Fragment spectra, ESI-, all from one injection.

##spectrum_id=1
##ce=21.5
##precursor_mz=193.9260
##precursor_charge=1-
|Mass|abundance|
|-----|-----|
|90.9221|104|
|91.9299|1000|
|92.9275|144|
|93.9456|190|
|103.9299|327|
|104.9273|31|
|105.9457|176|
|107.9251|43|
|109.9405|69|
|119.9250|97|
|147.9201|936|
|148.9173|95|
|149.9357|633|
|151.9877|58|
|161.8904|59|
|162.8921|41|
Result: Reads as inorganic or metal-containing ion. It comes off at 17.1 min.

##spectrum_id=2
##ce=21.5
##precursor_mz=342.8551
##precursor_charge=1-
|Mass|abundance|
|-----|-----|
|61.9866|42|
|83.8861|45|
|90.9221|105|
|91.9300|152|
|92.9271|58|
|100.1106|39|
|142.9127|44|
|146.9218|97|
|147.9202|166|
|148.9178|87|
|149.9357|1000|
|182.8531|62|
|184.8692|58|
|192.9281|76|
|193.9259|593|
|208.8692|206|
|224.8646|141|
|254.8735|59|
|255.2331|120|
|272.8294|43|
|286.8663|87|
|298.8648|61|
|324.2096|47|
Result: Reads as inorganic or metal-containing ion. It comes off at 17.1 min.

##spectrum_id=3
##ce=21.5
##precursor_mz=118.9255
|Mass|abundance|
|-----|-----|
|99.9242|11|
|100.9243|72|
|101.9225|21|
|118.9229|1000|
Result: Reads as inorganic or metal-containing ion. It comes off at 17.1 min.

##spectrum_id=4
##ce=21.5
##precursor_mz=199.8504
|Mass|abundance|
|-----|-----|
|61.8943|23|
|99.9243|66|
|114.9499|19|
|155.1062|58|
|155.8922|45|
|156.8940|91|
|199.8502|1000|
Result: Reads as inorganic or metal-containing ion. It comes off at 17.1 min.

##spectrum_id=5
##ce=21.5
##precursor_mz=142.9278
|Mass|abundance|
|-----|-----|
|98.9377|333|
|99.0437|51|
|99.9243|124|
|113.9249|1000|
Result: Reads as inorganic or metal-containing ion. It comes off at 17.1 min.

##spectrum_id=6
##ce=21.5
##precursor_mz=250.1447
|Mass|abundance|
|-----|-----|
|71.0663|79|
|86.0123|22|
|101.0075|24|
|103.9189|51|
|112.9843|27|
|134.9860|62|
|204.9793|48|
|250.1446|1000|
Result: Reads as inorganic or metal-containing ion. A better scan would help confirm this. It comes off at 17.1 min.

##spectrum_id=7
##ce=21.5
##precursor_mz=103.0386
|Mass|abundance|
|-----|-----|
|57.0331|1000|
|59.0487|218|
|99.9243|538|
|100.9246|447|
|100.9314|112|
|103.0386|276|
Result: Neutral losses: CH2O2 to 57.0331. The spectrum may be mixed. It comes off at 17.1 min.

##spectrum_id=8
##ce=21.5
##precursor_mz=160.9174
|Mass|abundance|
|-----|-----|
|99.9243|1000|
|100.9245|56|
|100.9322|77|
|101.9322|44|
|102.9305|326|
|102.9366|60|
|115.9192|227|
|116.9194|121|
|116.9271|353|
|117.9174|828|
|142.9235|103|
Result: Reads as inorganic or metal-containing ion. The spectrum may be mixed. It comes off at 17.1 min.

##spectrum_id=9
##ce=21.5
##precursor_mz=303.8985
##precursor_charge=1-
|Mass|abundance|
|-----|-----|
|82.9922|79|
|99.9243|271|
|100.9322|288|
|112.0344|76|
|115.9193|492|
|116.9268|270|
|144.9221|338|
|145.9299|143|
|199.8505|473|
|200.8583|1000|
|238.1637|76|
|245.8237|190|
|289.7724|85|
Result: Reads as inorganic or metal-containing ion. It comes off at 17.1 min.

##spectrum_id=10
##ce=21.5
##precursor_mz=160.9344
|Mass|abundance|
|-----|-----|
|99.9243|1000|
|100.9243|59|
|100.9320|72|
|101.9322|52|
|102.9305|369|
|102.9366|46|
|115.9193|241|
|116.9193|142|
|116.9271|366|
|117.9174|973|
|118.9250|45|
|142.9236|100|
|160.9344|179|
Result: Reads as inorganic or metal-containing ion. The spectrum may be mixed. It comes off at 17.1 min.

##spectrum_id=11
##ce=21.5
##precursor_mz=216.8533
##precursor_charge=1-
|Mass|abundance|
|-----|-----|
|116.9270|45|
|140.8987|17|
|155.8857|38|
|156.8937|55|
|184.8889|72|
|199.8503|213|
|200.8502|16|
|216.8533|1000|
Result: Reads as inorganic or metal-containing ion. It comes off at 17.1 min.

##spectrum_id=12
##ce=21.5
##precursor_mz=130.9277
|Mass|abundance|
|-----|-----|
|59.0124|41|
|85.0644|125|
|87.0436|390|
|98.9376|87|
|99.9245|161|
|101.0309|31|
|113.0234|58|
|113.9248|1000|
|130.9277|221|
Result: Reads as inorganic or metal-containing ion. It comes off at 17.1 min.

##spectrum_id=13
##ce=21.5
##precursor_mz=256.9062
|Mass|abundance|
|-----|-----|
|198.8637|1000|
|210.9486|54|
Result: Reads as inorganic or metal-containing ion. A better scan would help confirm this. It comes off at 17.1 min.

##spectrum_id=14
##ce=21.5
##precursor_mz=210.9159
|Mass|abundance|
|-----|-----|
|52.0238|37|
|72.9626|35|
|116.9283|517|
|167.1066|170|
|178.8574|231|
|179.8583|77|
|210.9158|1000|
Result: Reads as inorganic or metal-containing ion. It comes off at 17.1 min.

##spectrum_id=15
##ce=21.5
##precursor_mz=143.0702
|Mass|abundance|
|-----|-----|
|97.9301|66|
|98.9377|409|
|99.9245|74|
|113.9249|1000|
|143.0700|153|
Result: Reads as inorganic or metal-containing ion. The spectrum may be mixed. It comes off at 17.1 min.

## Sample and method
Organism or sample type: Solanum lycopersicum
Instrument: Thermo Q Exactive Plus Orbitrap
Strain: Moneymaker
Treatment: control (no waterlogging)
Material: roots
Method: C30 reversed phase, negative mode
Extract: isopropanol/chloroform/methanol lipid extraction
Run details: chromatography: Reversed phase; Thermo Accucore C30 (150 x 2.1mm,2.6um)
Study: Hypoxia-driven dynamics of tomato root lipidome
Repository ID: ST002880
